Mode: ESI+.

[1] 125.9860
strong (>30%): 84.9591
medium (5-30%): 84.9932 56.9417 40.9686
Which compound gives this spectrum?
Reads as inorganic or metal-containing ion. This scan alone may not settle the call. (p = 0.75). Eluted at 234 s.

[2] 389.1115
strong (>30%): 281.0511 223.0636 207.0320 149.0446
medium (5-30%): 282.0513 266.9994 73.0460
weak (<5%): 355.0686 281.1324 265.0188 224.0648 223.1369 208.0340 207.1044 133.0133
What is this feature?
Reads as siloxane background ion. (p = 0.95). Eluted at 209 s.

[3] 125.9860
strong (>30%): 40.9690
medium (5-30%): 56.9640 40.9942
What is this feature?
Reads as inorganic or metal-containing ion. This scan alone may not settle the call. (p = 0.66). Eluted at 229 s.

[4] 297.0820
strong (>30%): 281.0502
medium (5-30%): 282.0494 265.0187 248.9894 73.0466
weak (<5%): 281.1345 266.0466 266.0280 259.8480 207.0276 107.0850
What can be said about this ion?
Reads as siloxane background ion. (p = 0.95). Eluted at 211 s.

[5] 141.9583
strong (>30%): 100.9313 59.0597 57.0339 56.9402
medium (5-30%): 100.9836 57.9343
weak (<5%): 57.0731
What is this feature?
Reads as inorganic or metal-containing ion. This scan alone may not settle the call. (p = 0.76). Eluted at 204 s.

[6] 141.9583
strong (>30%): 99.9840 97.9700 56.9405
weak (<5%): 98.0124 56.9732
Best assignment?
Reads as inorganic or metal-containing ion. This scan alone may not settle the call. (p = 0.70). Eluted at 225 s.

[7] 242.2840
strong (>30%): 57.0690 [C4H9+ loss of C12H27N] 54.9846 43.0529 [C3H7+ loss of C13H29N]
medium (5-30%): 96.9364 84.0147 73.9289 57.9840 56.9627 55.0004
weak (<5%): 55.0204
What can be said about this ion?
Composition C16H36N+; not identified further. Class: Organonitrogen compounds. This scan alone may not settle the call. (p = 0.98). Eluted at 227 s.

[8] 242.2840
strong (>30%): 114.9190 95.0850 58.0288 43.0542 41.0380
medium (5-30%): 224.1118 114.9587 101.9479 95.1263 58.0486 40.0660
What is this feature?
Composition C16H36N+; not identified further. Some main peaks are unassigned, so the spectrum may be mixed. Eluted at 219 s.

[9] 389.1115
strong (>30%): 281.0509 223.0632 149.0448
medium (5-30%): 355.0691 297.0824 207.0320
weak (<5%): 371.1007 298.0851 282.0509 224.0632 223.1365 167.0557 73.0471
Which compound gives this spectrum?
Reads as siloxane background ion. (p = 0.95). Eluted at 209 s.

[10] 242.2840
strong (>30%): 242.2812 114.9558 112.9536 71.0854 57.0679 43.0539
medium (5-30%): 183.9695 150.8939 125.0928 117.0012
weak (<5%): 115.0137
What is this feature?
Composition C16H36N+; not identified further. This scan alone may not settle the call. Some main peaks are unassigned, so the spectrum may be mixed. Eluted at 227 s.

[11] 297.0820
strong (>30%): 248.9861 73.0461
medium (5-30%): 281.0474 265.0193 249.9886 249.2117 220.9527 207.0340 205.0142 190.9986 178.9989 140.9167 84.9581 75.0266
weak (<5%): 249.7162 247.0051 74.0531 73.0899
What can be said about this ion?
Reads as siloxane background ion. (p = 0.95). Eluted at 211 s.

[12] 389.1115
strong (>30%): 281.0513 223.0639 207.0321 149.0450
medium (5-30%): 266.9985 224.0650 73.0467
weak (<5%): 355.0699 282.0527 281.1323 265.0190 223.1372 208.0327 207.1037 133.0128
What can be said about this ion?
Reads as siloxane background ion. (p = 0.95). Eluted at 211 s.

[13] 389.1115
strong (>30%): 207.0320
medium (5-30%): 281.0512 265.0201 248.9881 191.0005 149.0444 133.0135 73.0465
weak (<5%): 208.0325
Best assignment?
Reads as siloxane background ion. (p = 0.95). Eluted at 211 s.

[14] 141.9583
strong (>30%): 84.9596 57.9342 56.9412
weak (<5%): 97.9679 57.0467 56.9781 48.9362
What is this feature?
Reads as inorganic or metal-containing ion. This scan alone may not settle the call. (p = 0.74). Eluted at 225 s.

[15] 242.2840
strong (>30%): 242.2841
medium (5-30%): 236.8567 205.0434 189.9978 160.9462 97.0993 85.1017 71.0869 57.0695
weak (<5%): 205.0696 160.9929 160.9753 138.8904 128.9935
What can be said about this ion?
Composition C16H36N+; not identified further. Eluted at 221 s.

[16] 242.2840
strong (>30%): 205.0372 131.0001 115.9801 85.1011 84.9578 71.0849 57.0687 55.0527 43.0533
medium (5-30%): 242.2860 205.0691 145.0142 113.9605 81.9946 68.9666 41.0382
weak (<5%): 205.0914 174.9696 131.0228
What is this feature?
Composition C16H36N+; not identified further. Some main peaks are unassigned, so the spectrum may be mixed. Eluted at 230 s.

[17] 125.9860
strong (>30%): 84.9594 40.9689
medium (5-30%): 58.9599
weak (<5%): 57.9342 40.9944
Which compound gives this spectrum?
Reads as inorganic or metal-containing ion. This scan alone may not settle the call. (p = 0.71). Eluted at 229 s.

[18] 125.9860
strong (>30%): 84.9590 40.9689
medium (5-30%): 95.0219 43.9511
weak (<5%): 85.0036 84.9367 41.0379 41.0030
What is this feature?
Reads as inorganic or metal-containing ion. (p = 0.80). Eluted at 226 s.

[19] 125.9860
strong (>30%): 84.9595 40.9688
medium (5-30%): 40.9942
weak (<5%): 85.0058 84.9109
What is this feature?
Reads as inorganic or metal-containing ion. This scan alone may not settle the call. (p = 0.73). Eluted at 226 s.

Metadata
Run details: run type: blank
Project: Thapsia Chemical Defense
Tags: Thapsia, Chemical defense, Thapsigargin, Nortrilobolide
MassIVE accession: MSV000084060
